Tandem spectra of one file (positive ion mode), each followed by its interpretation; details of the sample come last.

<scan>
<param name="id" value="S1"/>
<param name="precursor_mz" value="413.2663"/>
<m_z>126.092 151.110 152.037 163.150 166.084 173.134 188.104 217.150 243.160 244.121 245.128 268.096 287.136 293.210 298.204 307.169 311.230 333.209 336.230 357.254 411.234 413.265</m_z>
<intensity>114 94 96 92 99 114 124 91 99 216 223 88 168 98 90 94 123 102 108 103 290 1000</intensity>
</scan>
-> Tentative composition C24H38NaO4+. This scan alone may not settle the call. Retention time: 277 s.

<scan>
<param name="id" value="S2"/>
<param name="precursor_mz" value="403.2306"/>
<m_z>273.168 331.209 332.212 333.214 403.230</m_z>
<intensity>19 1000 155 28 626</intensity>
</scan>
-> Likely formula C18H36O8 ([M+Na]+, ion C18H36NaO8+). Estimated probability 0.85. Retention time: 255 s.
Possible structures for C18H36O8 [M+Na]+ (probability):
CC(O)COC(C)COC(C)COC(C)COC(C)COCCC(=O)O (0.30)
CCC(C)COCCOCCOCCOCCOCCOCCC(=O)O (0.12)
CC(O)COC(C)COC(C)COC(C)COC(C)COC(C)C(=O)O (in silico) (0.03)
not listed (0.55)

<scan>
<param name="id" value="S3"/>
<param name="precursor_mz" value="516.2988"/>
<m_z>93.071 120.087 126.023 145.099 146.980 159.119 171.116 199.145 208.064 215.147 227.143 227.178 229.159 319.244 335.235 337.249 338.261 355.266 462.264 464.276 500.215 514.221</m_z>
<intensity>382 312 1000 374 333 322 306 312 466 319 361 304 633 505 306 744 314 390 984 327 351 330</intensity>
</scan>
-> Likely formula C26H45NO7S ([M+H]+, ion C26H46NO7S+). Estimated probability 0.97. Retention time: 243 s.
Possible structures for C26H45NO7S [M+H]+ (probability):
taurohyocholic acid, CC(CCC(=O)NCCS(=O)(=O)O)C1CCC2C3C(O)C(O)C4CC(O)CCC4(C)C3CCC12C (0.09)
CC(CCC(=O)NCCS(=O)(=O)O)C1CCC2C3(O)CCC4CC(O)CCC4(C)C3CC(O)C12C (0.05)
not listed (0.86)
Assigned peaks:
m/z 93.071 C7H9+
m/z 126.023 C2H8NO3S+
m/z 159.119 C9H19S+
m/z 171.116 C13H15+
m/z 208.064 C7H14NO4S+
m/z 215.147 C12H23OS+
m/z 227.143 C16H19O+
m/z 227.178 C17H23+
m/z 229.159 C16H21O+
m/z 335.235 C24H31O+ (C2H15NO6S lost)
m/z 355.266 C21H39O2S+ (C5H7NO5 lost)

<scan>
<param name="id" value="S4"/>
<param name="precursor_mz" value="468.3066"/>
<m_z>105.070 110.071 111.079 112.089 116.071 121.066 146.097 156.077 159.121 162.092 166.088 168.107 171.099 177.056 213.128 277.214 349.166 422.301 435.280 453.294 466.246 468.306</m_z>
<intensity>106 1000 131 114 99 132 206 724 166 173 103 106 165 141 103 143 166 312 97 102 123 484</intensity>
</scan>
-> Tentative composition C24H42N3O6+. This scan alone may not settle the call. Estimated probability 0.85. Retention time: 246 s.
Assigned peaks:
m/z 105.070 C8H9+
m/z 110.071 C5H8N3+
m/z 116.071 C5H10NO2+
m/z 146.097 C10H12N+
m/z 156.077 C6H10N3O2+
m/z 162.092 C10H12NO+
m/z 213.128 C15H17O+
m/z 277.214 C13H29N2O4+ (C11H13NO2 lost)
m/z 422.301 C23H40N3O4+ (CH2O2 lost)
m/z 468.306 C24H42N3O6+ precursor

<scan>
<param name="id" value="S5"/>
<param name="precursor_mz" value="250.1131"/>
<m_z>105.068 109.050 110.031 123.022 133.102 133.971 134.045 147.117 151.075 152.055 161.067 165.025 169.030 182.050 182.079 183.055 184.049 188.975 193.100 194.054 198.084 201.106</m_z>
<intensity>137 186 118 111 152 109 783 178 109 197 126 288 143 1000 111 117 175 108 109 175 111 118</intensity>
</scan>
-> Tentative composition C11H16N5S+. This scan alone may not settle the call. Some main peaks are unassigned, so the spectrum may be mixed. Retention time: 272 s.

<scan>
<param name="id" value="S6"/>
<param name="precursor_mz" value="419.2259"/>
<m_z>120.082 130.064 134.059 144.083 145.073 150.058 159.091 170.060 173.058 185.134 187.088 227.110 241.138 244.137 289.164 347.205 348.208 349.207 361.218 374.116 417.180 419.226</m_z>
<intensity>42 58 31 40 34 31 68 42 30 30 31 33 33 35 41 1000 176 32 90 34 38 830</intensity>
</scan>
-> Likely formula C18H36O9 ([M+Na]+, ion C18H36NaO9+). Likely class: Carboxylic acids and derivatives. Estimated probability 0.83. Retention time: 228 s.
Possible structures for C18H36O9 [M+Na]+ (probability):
CCCOCCOCCOCCOCCOCCOCCOCCC(=O)O (0.06)
O=C(O)CCOCCCOCCCOCCCOCCCOCC(O)CO (in silico) (0.04)
CC(C)OCCOCCOCCOCCOCCOCCOCCC(=O)O (0.04)
COCCOCCOCCOCCOCCCOCCCOCCC(=O)O (in silico) (0.03)
not listed (0.83)
Assigned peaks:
m/z 361.218 C16H34NaO7+ (C2H2O2 lost)
m/z 419.226 C18H36NaO9+ precursor

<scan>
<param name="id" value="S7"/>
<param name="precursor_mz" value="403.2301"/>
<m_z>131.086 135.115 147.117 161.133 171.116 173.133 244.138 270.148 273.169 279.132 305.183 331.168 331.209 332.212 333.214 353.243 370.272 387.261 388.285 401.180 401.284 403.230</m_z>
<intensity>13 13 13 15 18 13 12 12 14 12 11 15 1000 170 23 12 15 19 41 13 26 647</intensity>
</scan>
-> Likely formula C18H36O8 ([M+Na]+, ion C18H36NaO8+). Estimated probability 0.83. Retention time: 253 s.
Possible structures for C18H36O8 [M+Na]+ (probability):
CC(O)COC(C)COC(C)COC(C)COC(C)COCCC(=O)O (0.30)
CCC(C)COCCOCCOCCOCCOCCOCCC(=O)O (0.12)
CC(O)COC(C)COC(C)COC(C)COC(C)COC(C)C(=O)O (in silico) (0.03)
not listed (0.55)

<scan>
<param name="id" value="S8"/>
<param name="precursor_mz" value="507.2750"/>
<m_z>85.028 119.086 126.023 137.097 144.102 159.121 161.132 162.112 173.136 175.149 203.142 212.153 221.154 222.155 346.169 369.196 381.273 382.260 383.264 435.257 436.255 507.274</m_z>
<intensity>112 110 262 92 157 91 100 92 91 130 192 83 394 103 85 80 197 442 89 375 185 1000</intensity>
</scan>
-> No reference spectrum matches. Formula: undetermined. By mass alone: 137.097 C9H13O+, 119.086 C9H11+. Retention time: 240 s.

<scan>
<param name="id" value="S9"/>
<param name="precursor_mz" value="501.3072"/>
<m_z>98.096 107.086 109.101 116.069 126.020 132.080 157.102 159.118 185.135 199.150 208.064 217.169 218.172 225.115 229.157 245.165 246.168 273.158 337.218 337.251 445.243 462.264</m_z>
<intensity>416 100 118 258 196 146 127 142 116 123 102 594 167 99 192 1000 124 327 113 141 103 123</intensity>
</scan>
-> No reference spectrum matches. Formula: undetermined. Losses from the precursor: C4H8 to 445.243. By mass alone: 159.118 C12H15+, 157.102 C12H13+, 132.080 C9H10N+, 109.101 C8H13+, 107.086 C8H11+, 98.096 C6H12N+. Retention time: 265 s.

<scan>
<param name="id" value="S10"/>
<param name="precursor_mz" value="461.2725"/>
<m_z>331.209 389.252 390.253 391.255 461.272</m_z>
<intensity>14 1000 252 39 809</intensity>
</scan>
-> Likely formula C21H42O9 ([M+Na]+, ion C21H42NaO9+). Estimated probability 0.78. Retention time: 278 s.
Possible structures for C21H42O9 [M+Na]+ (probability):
CC(O)COC(C)COC(C)COC(C)COC(C)COC(C)COCCC(=O)O (0.24)
CC(O)COC(C)COC(C)COC(C)COC(C)COC(C)COC(C)C(=O)O (in silico) (0.11)
not listed (0.65)

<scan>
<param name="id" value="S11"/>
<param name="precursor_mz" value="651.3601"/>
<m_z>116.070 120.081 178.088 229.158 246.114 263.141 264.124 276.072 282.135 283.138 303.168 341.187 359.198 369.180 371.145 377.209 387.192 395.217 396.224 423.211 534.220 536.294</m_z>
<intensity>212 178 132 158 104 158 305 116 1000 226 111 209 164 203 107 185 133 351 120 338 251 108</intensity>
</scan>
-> Likely formula C32H50N4O10 ([M+H]+, ion C32H51N4O10+). This scan alone may not settle the call. Estimated probability 0.88. Retention time: 229 s.
Possible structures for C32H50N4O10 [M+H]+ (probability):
CC(C)CC(NC(=O)C(Cc1ccccc1)NCC(=O)C(O)C(O)C(O)CO)C(=O)NC(CC(C)C)C(=O)N1CCCC1C(=O)O (in silico) (0.14)
not listed (0.86)
Assigned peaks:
m/z 116.070 C5H10NO2+
m/z 120.081 C8H10N+
m/z 178.088 C10H12NO2+
m/z 229.158 C16H21O+
m/z 246.114 C14H16NO3+
m/z 264.124 C14H18NO4+
m/z 276.072 C10H14NO8+
m/z 282.135 C14H20NO5+
m/z 341.187 C20H25N2O3+
m/z 359.198 C20H27N2O4+
m/z 369.180 C21H25N2O4+
m/z 371.145 C16H23N2O8+
m/z 377.209 C20H29N2O5+
m/z 387.192 C21H27N2O5+
m/z 395.217 C20H31N2O6+
m/z 396.224 C17H34NO9+
m/z 536.294 C27H42N3O8+ (C5H9NO2 lost)

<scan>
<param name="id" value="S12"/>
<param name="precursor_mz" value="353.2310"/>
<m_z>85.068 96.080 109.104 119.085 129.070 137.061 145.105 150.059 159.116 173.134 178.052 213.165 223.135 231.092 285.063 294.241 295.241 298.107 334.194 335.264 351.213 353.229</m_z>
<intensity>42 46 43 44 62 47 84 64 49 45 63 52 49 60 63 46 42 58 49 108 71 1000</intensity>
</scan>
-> Tentative composition C20H33O5+. Retention time: 271 s.

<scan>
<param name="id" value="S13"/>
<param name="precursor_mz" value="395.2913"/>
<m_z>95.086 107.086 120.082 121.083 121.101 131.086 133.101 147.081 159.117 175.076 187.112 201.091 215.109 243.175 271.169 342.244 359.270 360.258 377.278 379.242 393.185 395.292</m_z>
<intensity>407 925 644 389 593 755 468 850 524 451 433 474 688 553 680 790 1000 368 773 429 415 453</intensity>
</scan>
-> Tentative composition C22H39N2O4+. This scan alone may not settle the call. Estimated probability 0.75. Retention time: 226 s.
Assigned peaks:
m/z 95.086 C7H11+
m/z 107.086 C8H11+
m/z 120.082 C8H10N+
m/z 121.101 C9H13+
m/z 131.086 C10H11+
m/z 133.101 C10H13+
m/z 147.081 C10H11O+
m/z 159.117 C12H15+
m/z 175.076 C11H11O2+
m/z 187.112 C13H15O+
m/z 201.091 C13H13O2+ (C9H26N2O2 lost)
m/z 342.244 C22H32NO2+ (2 H2O + NH3 lost)
m/z 359.270 C22H35N2O2+ (2 H2O lost)
m/z 377.278 C22H37N2O3+ (H2O lost)
m/z 395.292 C22H39N2O4+ precursor

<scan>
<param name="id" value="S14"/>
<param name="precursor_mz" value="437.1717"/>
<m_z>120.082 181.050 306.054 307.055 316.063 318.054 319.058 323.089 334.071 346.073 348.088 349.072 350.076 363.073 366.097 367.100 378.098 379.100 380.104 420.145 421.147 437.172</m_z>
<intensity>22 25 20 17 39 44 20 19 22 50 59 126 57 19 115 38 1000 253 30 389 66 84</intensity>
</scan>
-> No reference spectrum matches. Ranked ion formulas (unconfirmed): C24H25N2O6+ 0.61. If C24H25N2O6+: assigned ions: 420.145 C24H22NO6+, 378.098 C21H16NO6+, 366.097 C20H16NO6+, 349.072 C20H13O6+, 348.088 C20H14NO5+. Losses from the precursor: NH3 to 420.145, C3H9N to 378.098. Retention time: 226 s.

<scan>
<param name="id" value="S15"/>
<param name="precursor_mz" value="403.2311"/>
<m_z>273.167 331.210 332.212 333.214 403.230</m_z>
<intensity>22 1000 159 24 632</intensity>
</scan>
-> Likely formula C18H36O8 ([M+Na]+, ion C18H36NaO8+). Estimated probability 0.85. Retention time: 256 s.
Possible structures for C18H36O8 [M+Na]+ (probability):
CC(O)COC(C)COC(C)COC(C)COC(C)COCCC(=O)O (0.30)
CCC(C)COCCOCCOCCOCCOCCOCCC(=O)O (0.12)
CC(O)COC(C)COC(C)COC(C)COC(C)COC(C)C(=O)O (in silico) (0.03)
not listed (0.55)

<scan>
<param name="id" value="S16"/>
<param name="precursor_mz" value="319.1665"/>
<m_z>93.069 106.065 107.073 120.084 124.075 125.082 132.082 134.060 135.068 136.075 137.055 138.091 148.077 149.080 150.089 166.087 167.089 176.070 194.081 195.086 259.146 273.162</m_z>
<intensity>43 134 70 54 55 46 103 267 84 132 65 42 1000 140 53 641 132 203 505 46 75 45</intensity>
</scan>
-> Likely formula C17H22N2O4 ([M+H]+, ion C17H23N2O4+). Estimated probability 0.86. Retention time: 231 s.
Assigned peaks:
m/z 93.069 C7H9+
m/z 106.065 C7H8N+
m/z 124.075 C7H10NO+ (C10H13NO3 lost)
m/z 134.060 C8H8NO+ (C9H15NO3 lost)
m/z 136.075 C8H10NO+ (C9H13NO3 lost)
m/z 137.055 C3H9N2O4+ (C14H14 lost)
m/z 138.091 C8H12NO+ (C9H11NO3 lost)
m/z 148.077 C9H10NO+ (C8H13NO3 lost)
m/z 166.087 C9H12NO2+ (C8H11NO2 lost)
m/z 176.070 C10H10NO2+ (C7H13NO2 lost)
m/z 194.081 C10H12NO3+ (C7H11NO lost)
m/z 273.162 C16H21N2O2+ (CH2O2 lost)

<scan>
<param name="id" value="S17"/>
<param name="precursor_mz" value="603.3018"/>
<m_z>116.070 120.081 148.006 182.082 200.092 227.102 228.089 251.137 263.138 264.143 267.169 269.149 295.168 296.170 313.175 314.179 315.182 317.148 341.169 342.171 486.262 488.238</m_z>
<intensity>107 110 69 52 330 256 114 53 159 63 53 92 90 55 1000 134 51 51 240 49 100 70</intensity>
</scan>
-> Likely formula C30H42N4O9 ([M+H]+, ion C30H43N4O9+). This scan alone may not settle the call. Estimated probability 0.86. Retention time: 263 s.
Assigned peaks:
m/z 116.070 C5H10NO2+
m/z 120.081 C8H10N+
m/z 182.082 C9H12NO3+
m/z 200.092 C9H14NO4+
m/z 227.102 C10H15N2O4+
m/z 251.137 C13H19N2O3+
m/z 263.138 C14H19N2O3+
m/z 267.169 C14H23N2O3+
m/z 269.149 C13H21N2O4+
m/z 295.168 C20H23O2+
m/z 296.170 C12H26NO7+
m/z 313.175 C15H25N2O5+
m/z 488.238 C25H34N3O7+ (C5H9NO2 lost)

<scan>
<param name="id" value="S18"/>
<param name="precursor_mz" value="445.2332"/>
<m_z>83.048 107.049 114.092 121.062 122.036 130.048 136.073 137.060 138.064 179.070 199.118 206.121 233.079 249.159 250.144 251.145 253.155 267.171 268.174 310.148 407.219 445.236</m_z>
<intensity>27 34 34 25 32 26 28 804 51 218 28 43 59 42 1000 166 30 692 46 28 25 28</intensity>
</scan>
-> [M+H]+ of C24H32N2O6; best candidate, uncertain: JBIR-94, COc1cc(CCC(=O)NCCCCNC(=O)CCc2ccc(O)c(OC)c2)ccc1O. Likely class: Phenols. Estimated probability 0.65. Retention time: 224 s.
Possible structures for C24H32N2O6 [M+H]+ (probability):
JBIR-94, COc1cc(CCC(=O)NCCCCNC(=O)CCc2ccc(O)c(OC)c2)ccc1O (0.65)
not listed (0.35)
Assigned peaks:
m/z 137.060 C8H9O2+
m/z 179.070 C10H11O3+
m/z 233.079 C13H13O4+
m/z 249.159 C14H21N2O2+ (C10H12O4 lost)
m/z 250.144 C14H20NO3+ (C10H13NO3 lost)
m/z 267.171 C14H23N2O3+ (C10H10O3 lost)
m/z 445.236 C24H33N2O6+ precursor

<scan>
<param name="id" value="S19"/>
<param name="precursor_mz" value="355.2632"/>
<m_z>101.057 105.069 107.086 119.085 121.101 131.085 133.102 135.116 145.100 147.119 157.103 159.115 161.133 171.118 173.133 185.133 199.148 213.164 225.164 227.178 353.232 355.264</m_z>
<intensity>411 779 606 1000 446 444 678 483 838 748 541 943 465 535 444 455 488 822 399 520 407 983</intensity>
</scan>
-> Likely formula C24H38O4 ([M+H-2H2O]+, ion C24H35O2+). Likely class: Steroids and steroid derivatives. Estimated probability 0.82. Retention time: 278 s.
Possible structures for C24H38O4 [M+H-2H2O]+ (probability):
CC(CCC(=O)O)C1CCC2C3C(O)CC4CCC=CC4(C)C3CC(O)C12C (0.13)
Apocholic acid, CC(CCC(=O)O)C1CCC2=C3CCC4CC(O)CCC4(C)C3CC(O)C21C (0.09)
7alpha-hydroxy-3-oxo-5beta-cholan-24-oate, CC(CCC(=O)O)C1CCC2C3C(O)CC4CC(=O)CCC4(C)C3CCC12C (0.04)
not listed (0.74)
Assigned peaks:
m/z 105.069 C8H9+
m/z 107.086 C8H11+
m/z 119.085 C9H11+
m/z 121.101 C9H13+
m/z 131.085 C10H11+
m/z 133.102 C10H13+
m/z 135.116 C10H15+
m/z 145.100 C11H13+
m/z 161.133 C12H17+ (C12H18O2 lost)
m/z 171.118 C13H15+ (C11H20O2 lost)
m/z 173.133 C13H17+ (C11H18O2 lost)
m/z 185.133 C14H17+ (C10H18O2 lost)
m/z 199.148 C15H19+ (C9H16O2 lost)
m/z 213.164 C16H21+ (C8H14O2 lost)
m/z 225.164 C17H21+ (C7H14O2 lost)
m/z 227.178 C17H23+ (C7H12O2 lost)
m/z 355.264 C24H35O2+ precursor

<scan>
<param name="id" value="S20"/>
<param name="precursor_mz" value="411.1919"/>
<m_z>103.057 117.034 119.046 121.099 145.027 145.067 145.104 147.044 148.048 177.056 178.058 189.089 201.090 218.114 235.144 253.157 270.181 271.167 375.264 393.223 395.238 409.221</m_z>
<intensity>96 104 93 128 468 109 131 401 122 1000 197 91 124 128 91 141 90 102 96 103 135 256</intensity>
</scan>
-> Likely formula C23H26N2O5 ([M+H]+, ion C23H27N2O5+). Estimated probability 0.80. Retention time: 244 s.
Possible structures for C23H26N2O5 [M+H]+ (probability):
COc1cc(C=CC(=O)NCCCCNC(=O)C=Cc2ccc(O)cc2)ccc1O (0.39)
Coumaroyl feruloylputrescine, COc1cc(C=CC(=O)N(CCCCN)C(=O)C=Cc2ccc(O)cc2)ccc1O (0.04)
not listed (0.57)
Assigned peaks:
m/z 117.034 C8H5O+
m/z 119.046 C3H7N2O3+
m/z 145.027 C9H5O2+
m/z 147.044 C9H7O2+
m/z 177.056 C10H9O3+
m/z 201.090 C13H13O2+
m/z 235.144 C13H19N2O2+ (C10H8O3 lost)

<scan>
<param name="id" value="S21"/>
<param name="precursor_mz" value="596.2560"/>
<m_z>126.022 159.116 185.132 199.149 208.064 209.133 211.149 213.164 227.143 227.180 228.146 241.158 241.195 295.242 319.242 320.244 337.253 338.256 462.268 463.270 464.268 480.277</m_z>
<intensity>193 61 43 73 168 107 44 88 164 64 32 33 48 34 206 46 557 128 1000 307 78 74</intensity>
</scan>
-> Tentatively 3-Sulfocholyltaurine, CC(CCC(=O)NCCS(=O)(=O)O)C1CCC2C3C(O)CC4CC(OS(=O)(=O)O)CCC4(C)C3CC(O)C12C or a related isomer (C26H45NO10S2, [M+H]+). Estimated probability 0.53. Retention time: 236 s.
Possible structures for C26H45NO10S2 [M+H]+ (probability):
3-Sulfocholyltaurine, CC(CCC(=O)NCCS(=O)(=O)O)C1CCC2C3C(O)CC4CC(OS(=O)(=O)O)CCC4(C)C3CC(O)C12C (0.40)
CC(CCC(=O)NCCS(=O)(=O)O)C1CCC2C3C(OS(=O)(=O)O)CC4CC(O)CCC4(C)C3CC(O)C12C (0.13)
CC(CCC(=O)NCCS(=O)(=O)O)C1CCC2C3C(OS(=O)(=O)O)C(O)C4CC(O)CCC4(C)C3CCC12C (0.06)
not listed (0.41)
Assigned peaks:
m/z 126.022 C2H8NO3S+
m/z 159.116 C12H15+
m/z 185.132 C14H17+
m/z 199.149 C15H19+
m/z 208.064 C7H14NO4S+
m/z 209.133 C16H17+
m/z 211.149 C16H19+
m/z 213.164 C16H21+
m/z 227.143 C16H19O+
m/z 227.180 C17H23+
m/z 241.195 C18H25+
m/z 319.242 C24H31+
m/z 337.253 C24H33O+
m/z 464.268 C22H42NO7S+ (C4H4O3S lost)
m/z 480.277 C22H42NO10+ (C4H4S2 lost)

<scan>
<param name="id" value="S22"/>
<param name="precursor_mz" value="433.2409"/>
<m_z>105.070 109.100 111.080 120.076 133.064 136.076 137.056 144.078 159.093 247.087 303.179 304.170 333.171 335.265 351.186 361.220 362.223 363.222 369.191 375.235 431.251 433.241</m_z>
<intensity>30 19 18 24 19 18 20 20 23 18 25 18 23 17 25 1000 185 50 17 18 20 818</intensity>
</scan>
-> Tentative composition C19H38NaO9+. Estimated probability 0.86. Retention time: 244 s.
Possible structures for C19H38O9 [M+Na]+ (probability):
CCCCOCCOCCOCCOCCOCCOCCOCCC(=O)O (0.23)
not listed (0.77)

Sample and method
Organism: Mus musculus
Mass spectrometer: maXis
Treatment: drinking water only (control)
Method: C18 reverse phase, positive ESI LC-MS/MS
Time: day after treatment: d15
Treatment stage: Post-treatment
Material: feces
Repository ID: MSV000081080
